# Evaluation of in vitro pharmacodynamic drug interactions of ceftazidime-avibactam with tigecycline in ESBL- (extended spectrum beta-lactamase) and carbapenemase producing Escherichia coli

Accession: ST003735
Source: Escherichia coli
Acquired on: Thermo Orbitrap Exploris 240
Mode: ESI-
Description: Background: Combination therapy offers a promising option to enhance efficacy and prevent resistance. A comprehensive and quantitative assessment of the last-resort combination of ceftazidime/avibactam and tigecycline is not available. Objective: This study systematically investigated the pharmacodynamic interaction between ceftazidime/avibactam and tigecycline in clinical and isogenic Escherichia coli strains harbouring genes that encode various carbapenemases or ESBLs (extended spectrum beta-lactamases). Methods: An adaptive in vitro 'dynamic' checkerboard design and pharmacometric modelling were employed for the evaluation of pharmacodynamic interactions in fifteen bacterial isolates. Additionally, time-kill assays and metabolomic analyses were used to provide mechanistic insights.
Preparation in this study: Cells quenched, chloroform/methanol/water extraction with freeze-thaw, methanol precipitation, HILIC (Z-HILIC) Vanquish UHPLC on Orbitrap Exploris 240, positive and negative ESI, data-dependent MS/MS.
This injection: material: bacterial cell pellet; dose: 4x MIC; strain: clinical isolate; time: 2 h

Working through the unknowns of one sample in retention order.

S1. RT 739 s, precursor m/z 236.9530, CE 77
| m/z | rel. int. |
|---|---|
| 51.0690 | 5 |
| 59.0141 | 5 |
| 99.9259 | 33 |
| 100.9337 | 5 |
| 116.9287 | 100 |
Reads as inorganic or metal-containing ion. A better scan would help confirm this.

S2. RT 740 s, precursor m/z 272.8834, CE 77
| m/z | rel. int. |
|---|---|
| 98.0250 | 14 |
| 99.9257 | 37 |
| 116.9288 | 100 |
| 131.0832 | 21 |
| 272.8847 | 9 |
Reads as inorganic or metal-containing ion. A better scan would help confirm this.

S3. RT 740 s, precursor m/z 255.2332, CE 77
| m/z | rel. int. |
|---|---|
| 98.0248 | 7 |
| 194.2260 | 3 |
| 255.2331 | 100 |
Tentative composition C16H31O2-. A better scan would help confirm this.

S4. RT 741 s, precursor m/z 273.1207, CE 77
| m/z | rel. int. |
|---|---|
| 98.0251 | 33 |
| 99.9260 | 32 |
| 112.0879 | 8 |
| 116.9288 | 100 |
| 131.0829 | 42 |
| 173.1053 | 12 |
Tentative composition C10H17N4O5-. Some main peaks are unassigned, so the spectrum may be mixed.

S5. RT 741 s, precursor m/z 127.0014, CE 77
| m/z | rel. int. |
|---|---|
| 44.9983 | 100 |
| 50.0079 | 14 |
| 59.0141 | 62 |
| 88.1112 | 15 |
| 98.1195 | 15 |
Reads as salt cluster ion (C3H4O4Na-). A better scan would help confirm this.

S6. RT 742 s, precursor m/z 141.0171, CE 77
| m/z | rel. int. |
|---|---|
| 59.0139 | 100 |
Tentative composition C4H6NaO4-. This ion alone may not settle the call.
Assigned peaks: 59.0139: C2H3O2- loss of C2H3NaO2

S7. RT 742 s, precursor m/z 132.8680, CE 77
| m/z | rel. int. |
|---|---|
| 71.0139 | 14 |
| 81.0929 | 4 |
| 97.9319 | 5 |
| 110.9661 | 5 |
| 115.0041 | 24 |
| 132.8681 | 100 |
No confident match or formula.

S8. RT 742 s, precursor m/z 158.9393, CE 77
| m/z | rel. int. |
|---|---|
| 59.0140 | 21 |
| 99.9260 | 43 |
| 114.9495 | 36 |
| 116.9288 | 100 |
Reads as inorganic or metal-containing ion.

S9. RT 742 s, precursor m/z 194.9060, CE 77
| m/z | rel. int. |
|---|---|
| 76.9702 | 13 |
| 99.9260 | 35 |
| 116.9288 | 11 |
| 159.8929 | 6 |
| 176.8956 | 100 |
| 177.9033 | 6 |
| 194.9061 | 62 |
Reads as inorganic or metal-containing ion.

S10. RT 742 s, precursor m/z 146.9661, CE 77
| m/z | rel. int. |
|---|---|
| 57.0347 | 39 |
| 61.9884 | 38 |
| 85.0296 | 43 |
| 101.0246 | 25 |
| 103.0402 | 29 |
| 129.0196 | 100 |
Unassigned. The spectrum may be mixed.

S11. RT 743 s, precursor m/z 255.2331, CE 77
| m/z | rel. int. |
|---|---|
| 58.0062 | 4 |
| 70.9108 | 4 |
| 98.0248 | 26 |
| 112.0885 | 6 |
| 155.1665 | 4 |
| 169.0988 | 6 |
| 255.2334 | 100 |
Tentative composition C16H31O2-. May be an in-source fragment.

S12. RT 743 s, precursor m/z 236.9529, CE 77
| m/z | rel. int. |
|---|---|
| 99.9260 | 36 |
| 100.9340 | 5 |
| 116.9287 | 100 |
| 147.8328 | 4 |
Reads as inorganic or metal-containing ion. A better scan would help confirm this.

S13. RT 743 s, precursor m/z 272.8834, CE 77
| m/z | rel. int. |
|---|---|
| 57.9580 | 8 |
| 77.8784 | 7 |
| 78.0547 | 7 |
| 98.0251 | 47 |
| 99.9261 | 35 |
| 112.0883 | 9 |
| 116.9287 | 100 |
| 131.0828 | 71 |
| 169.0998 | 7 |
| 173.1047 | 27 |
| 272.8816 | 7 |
Reads as inorganic or metal-containing ion. A better scan would help confirm this. The spectrum may be mixed.

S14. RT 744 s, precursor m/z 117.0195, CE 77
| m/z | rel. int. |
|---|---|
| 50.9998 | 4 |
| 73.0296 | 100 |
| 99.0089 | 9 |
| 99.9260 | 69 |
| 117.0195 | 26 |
Tentatively Succinic acid, O=C(O)CCC(=O)O (C4H6O4, [M-H]-). The spectrum may be mixed.
Structure candidates for C4H6O4 [M-H]-, most likely first: Succinic acid, O=C(O)CCC(=O)O, p=0.60; not listed, p=0.40
Assigned peaks: 73.0296: C3H5O2- loss of CO2; 99.0089: C4H3O3- loss of H2O; 117.0195: C4H5O4- (precursor)

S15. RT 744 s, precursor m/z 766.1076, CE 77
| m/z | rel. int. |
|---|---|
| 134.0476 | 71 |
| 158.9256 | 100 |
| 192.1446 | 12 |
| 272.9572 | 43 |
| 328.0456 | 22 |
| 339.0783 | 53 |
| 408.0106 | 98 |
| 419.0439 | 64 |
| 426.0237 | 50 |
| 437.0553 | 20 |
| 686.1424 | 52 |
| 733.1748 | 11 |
Likely Coenzyme a, CC(C)(COP(=O)(O)OP(=O)(O)OCC1OC(n2cnc3c(N)ncnc32)C(O)C1OP(=O)(O)O)C(O)C(=O)NCCC(=O)NCCS (C21H36N7O16P3S, [M-H]-). Likely class: Purine nucleotides.
Structure candidates for C21H36N7O16P3S [M-H]-, most likely first: Coenzyme a, CC(C)(COP(=O)(O)OP(=O)(O)OCC1OC(n2cnc3c(N)ncnc32)C(O)C1OP(=O)(O)O)C(O)C(=O)NCCC(=O)NCCS, p=0.75; not listed, p=0.25
Assigned peaks: 134.0476: C5H4N5- deprotonated adenine; 686.1424: C21H34N7O13P2S- loss of HPO3

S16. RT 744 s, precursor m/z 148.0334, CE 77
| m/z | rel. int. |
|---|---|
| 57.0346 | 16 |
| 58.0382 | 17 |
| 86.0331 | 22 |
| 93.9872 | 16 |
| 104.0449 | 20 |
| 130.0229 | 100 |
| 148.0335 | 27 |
Ion formula C5H7O5-; adduct and structure open. The selected precursor is its M+1 isotope peak.

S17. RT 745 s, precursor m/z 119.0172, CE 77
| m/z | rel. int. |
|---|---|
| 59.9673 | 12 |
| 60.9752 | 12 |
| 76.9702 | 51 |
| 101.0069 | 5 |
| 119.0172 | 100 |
Tentative composition C4H7O2S-. Likely class: Sulfonyls.
Assigned peaks: 60.9752: CHOS- loss of C3H6O; 76.9702: CHO2S- loss of C3H6; 101.0069: C4H5OS- loss of H2O; 119.0172: C4H7O2S- (precursor)

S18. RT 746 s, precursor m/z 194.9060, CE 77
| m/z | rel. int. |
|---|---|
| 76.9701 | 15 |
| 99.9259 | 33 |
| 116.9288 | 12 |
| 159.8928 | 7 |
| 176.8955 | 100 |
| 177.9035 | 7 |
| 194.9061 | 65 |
Reads as inorganic or metal-containing ion.

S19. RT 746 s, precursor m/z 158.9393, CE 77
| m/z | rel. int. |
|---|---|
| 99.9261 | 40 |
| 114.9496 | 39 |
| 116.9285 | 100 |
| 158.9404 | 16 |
Reads as metal adduct ion.
